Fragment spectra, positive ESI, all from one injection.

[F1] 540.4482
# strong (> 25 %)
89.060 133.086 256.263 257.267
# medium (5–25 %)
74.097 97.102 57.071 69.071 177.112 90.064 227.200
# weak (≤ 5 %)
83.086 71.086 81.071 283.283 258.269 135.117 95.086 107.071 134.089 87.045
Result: Tentative composition C28H62NO8+. Retention 19.7 min.
Assigned peaks: 256.263 = C16H34NO+ | 97.102 = C7H13+ | 83.086 = C6H11+ | 81.071 = C6H9+ | 71.086 = C5H11+ | 69.071 = C5H9+ | 57.071 = C4H9+

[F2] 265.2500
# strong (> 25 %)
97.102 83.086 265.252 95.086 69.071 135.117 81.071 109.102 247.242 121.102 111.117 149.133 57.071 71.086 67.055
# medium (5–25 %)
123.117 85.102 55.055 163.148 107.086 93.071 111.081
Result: Small ions: 85.102 C6H13+, 71.086 C5H11+, 57.071 C4H9+, 55.055 C4H7+. Formula candidates: C16H34NaO+ 0.20. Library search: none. Retention 19.8 min.

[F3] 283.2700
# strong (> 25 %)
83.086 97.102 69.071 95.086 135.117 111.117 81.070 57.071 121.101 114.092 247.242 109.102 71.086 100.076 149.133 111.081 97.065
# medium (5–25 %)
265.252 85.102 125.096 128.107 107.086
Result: Small ions: 83.086 C6H11+, 81.070 C6H9+, 71.086 C5H11+, 69.071 C5H9+, 57.071 C4H9+. No formula scored well. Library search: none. Retention 19.8 min.

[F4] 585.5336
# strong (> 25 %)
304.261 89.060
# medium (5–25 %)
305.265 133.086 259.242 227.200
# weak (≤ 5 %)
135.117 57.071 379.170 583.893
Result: Tentative composition C36H70N2NaO2+. Retention 19.8 min.
Assigned peaks: 304.261 = C18H35NNaO+ | 259.242 = C19H31+ | 135.117 = C10H15+ | 57.071 = C4H9+

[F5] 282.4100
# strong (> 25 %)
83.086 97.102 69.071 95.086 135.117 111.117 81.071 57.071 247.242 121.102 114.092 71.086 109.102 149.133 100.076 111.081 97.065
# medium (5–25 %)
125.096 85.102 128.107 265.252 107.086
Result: Small ions: 81.071 C6H9+, 71.086 C5H11+, 69.071 C5H9+, 57.071 C4H9+. No formula scored well. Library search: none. Retention 19.8 min.

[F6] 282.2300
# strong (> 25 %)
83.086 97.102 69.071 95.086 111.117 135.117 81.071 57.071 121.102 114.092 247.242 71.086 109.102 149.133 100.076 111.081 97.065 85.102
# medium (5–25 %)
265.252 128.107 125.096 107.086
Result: Small ions: 81.071 C6H9+, 71.086 C5H11+, 69.071 C5H9+, 57.071 C4H9+. No formula scored well. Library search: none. Retention 19.8 min.

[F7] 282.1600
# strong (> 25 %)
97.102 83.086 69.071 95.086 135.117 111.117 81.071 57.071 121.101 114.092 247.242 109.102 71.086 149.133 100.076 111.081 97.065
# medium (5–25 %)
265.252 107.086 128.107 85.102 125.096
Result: Formula candidates: C17H20N3O+ 0.57. The first would be C17H19N3O as [M+H]+. Assuming C17H20N3O+: main product ions: 149.133 C11H17+, 135.117 C10H15+, 128.107 C7H14NO+, 125.096 C8H13O+, 121.101 C9H13+, 114.092 C6H12NO+, 111.117 C8H15+, 111.081 C7H11O+, 109.102 C8H13+, 107.086 C8H11+, 100.076 C5H10NO+, 97.102 C7H13+, 97.065 C6H9O+, 95.086 C7H11+, 85.102 C6H13+, 83.086 C6H11+, 81.071 C6H9+, 71.086 C5H11+, 69.071 C5H9+, 57.071 C4H9+. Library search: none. Retention 19.9 min.

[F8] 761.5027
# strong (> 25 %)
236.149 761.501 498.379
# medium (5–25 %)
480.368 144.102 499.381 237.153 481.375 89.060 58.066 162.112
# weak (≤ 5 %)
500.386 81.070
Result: Composition C38H74NaO13+; not identified further. Another ion of the same compound would help confirm this. Retention 19.9 min.

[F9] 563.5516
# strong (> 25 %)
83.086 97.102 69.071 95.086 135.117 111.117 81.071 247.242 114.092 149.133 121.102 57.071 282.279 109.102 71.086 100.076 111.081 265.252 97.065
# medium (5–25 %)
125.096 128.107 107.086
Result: Composition C36H71N2O2+; not identified further. This scan alone may not settle the call. Retention 19.9 min.
Assigned peaks: 282.279 = C18H36NO+ | 265.252 = C18H33O+ | 247.242 = C18H31+ | 149.133 = C11H17+ | 135.117 = C10H15+ | 128.107 = C7H14NO+ | 125.096 = C8H13O+ | 121.102 = C9H13+ | 114.092 = C6H12NO+ | 111.117 = C8H15+ | 111.081 = C7H11O+ | 109.102 = C8H13+ | 107.086 = C8H11+ | 100.076 = C5H10NO+ | 97.102 = C7H13+ | 97.065 = C6H9O+ | 95.086 = C7H11+ | 83.086 = C6H11+ | 81.071 = C6H9+ | 71.086 = C5H11+ | 69.071 = C5H9+ | 57.071 = C4H9+

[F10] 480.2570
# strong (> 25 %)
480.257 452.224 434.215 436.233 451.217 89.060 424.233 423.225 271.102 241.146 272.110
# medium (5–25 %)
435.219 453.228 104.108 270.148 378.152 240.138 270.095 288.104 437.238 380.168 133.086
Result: Neutral losses: C2H6O to 434.215. Small ions: 104.108 C5H14NO+, 89.060 C4H9O2+. Possible markers: 104.108 (choline), 89.060 (polyethylene glycol unit). No formula scored well. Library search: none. Retention 19.9 min.

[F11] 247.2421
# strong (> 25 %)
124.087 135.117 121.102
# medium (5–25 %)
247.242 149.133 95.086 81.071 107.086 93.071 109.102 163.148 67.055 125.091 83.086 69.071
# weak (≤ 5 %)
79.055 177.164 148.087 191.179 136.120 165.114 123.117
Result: Composition C18H31+; not identified further. Retention 19.9 min.
Candidates, with the chance of each: octadeca-7,9,12-trien-6-ol, CCCCCC=CCC=CC=CC(O)CCCCC as [M+H-H2O]+ (16%) | octadeca-9,12,15-trien-8-ol, CCC=CCC=CCC=CC(O)CCCCCCC as [M+H-H2O]+ (8%) | octadeca-3,6,9,12-tetraene, CCC=CCC=CCC=CCC=CCCCCC as [M+H]+ (6%) | not listed (70%)
Assigned peaks: 247.242 = C18H31+ precursor | 191.179 = C14H23+ loss of C4H8 | 177.164 = C13H21+ loss of C5H10 | 163.148 = C12H19+ loss of C6H12 | 149.133 = C11H17+ loss of C7H14 | 135.117 = C10H15+ | 121.102 = C9H13+ | 109.102 = C8H13+ | 107.086 = C8H11+ | 95.086 = C7H11+ | 93.071 = C7H9+ | 83.086 = C6H11+ | 81.071 = C6H9+ | 79.055 = C6H7+ | 69.071 = C5H9+ | 67.055 = C5H7+

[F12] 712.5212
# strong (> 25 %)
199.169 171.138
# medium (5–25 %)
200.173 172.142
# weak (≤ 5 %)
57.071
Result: [M+NH4]+ of C36H70O12; best candidate, uncertain: CCCCCCCCCC(=O)OCCOCCOCCOCCOCCOCCOCCOCCOCCOC(=O)CCCCCCC. Retention 19.9 min.
Candidates for C36H70O12 [M+NH4]+, with the chance of each: CCCCCCCCCC(=O)OCCOCCOCCOCCOCCOCCOCCOCCOCCOC(=O)CCCCCCC (66%) | CCCCCCCCCC(=O)OCCOCCOCCOCCOCCOCCOCCOCCOCCOC(=O)C(CC)CCCC (14%) | CCCCCCCCCCCC(=O)OCCOCCOCCOCCOCCOCCOCCOCCOCCOC(=O)CCCCC (3%) | not listed (17%)
Assigned peaks: 199.169 = C12H23O2+ | 171.138 = C10H19O2+ | 57.071 = C4H9+

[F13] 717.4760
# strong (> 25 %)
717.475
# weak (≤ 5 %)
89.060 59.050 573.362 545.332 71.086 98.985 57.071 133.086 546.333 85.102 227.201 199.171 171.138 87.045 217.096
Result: [M+Na]+ of C36H70O12; best candidate, uncertain: CCCCCCCCCC(=O)OCCOCCOCCOCCOCCOCCOCCOCCOCCOC(=O)CCCCCCC. Another ion of the same compound would help confirm this. Retention 20.0 min.
Assigned peaks: 717.475 = C36H70NaO12+ precursor | 573.362 = C28H54NaO10+ | 545.332 = C26H50NaO10+ | 227.201 = C14H27O2+ | 199.171 = C12H23O2+ | 89.060 = C4H9O2+ | 87.045 = C4H7O2+ | 85.102 = C6H13+ | 71.086 = C5H11+ | 59.050 = C3H7O+ | 57.071 = C4H9+

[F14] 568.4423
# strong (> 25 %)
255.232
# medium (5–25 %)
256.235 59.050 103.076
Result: Likely formula C29H58O9 ([M+NH4]+, ion C29H62NO9+). This scan alone may not settle the call. Retention 20.0 min.
Candidates for C29H58O9 [M+NH4]+, with the chance of each: CCCCCCCCCCCCCC(=O)OCCOCCOCCOCCOCCOCCOCCOC (in silico) (17%) | not listed (83%)
Assigned peaks: 255.232 = C16H31O2+ | 103.076 = C5H11O2+ | 59.050 = C3H7O+

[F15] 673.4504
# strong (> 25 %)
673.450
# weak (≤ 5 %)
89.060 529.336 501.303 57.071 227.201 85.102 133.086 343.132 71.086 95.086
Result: Likely formula C34H66O11 ([M+Na]+, ion C34H66NaO11+). Another ion of the same compound would help confirm this. Retention 20.0 min.
Assigned peaks: 673.450 = C34H66NaO11+ precursor | 529.336 = C26H50NaO9+ | 501.303 = C24H46NaO9+ | 227.201 = C14H27O2+ | 95.086 = C7H11+ | 89.060 = C4H9O2+ | 85.102 = C6H13+ | 71.086 = C5H11+ | 57.071 = C4H9+

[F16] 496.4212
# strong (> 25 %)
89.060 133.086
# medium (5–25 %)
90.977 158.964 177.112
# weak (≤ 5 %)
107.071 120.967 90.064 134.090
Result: Tentatively 3,6,9,12,15,18-Hexaoxadotriacontan-1-ol, CCCCCCCCCCCCCCOCCOCCOCCOCCOCCOCCO or a related isomer (C26H54O7, [M+NH4]+). Likely class: Organooxygen compounds. Retention 20.1 min.
Candidates for C26H54O7 [M+NH4]+, with the chance of each: 3,6,9,12,15,18-Hexaoxadotriacontan-1-ol, CCCCCCCCCCCCCCOCCOCCOCCOCCOCCOCCO (55%) | not listed (45%)
Assigned peaks: 107.071 = C4H11O3+

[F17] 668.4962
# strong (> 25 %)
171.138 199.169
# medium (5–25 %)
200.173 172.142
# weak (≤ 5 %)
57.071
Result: [M+NH4]+ of C34H66O11; best candidate, uncertain: CCCCCCCCCC(=O)OCCOCCOCCOCCOCCOCCOCCOCCOC(=O)CCCCCCC. Retention 20.1 min.
Candidates for C34H66O11 [M+NH4]+, with the chance of each: CCCCCCCCCC(=O)OCCOCCOCCOCCOCCOCCOCCOCCOC(=O)CCCCCCC (52%) | CCCCCCCCCC(=O)OCCOCCOCCOCCOCCOCCOCCOCCOC(=O)C(CC)CCCC (18%) | not listed (30%)
Assigned peaks: 199.169 = C12H23O2+ | 171.138 = C10H19O2+

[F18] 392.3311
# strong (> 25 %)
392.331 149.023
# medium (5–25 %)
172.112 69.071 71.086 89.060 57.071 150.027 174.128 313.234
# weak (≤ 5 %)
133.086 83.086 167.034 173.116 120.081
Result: Small ions: 174.128 C12H16N+, 172.112 C12H14N+, 89.060 C4H9O2+, 83.086 C6H11+, 71.086 C5H11+, 69.071 C5H9+, 57.071 C4H9+. Possible markers: 89.060 (polyethylene glycol unit). No formula scored well. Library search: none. Retention 20.3 min.

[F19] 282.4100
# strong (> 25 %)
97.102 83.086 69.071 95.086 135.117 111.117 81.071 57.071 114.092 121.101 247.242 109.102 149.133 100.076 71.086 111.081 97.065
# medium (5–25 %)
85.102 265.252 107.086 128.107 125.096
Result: Small ions: 81.071 C6H9+, 71.086 C5H11+, 69.071 C5H9+, 57.071 C4H9+. No formula scored well. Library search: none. Retention 20.3 min.

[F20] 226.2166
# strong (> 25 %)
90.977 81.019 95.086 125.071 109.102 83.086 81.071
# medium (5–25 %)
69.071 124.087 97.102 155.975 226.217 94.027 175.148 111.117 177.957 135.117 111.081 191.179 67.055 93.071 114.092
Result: Tentative composition C14H28NO+. Some main peaks are unassigned, so the spectrum may be mixed. Retention 20.3 min.

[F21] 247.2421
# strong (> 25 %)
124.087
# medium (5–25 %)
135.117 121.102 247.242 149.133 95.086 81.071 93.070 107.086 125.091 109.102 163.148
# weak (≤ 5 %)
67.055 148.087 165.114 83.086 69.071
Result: Composition C18H31+; not identified further. Some main peaks are unassigned, so the spectrum may be mixed. Retention 20.3 min.

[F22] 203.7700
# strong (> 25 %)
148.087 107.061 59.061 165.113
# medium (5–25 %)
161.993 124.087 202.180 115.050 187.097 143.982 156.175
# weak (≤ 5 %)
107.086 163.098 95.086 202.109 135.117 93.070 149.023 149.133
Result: No formula scored well. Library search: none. Retention 20.3 min.

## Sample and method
Sample origin: Theonella swinhoei
Acquired on: Q Exactive
This injection: strain: yellow chemotype
Title: Theonella swinhoei (yellow chemotype) and Entotheonella enriched cell fractions
Repository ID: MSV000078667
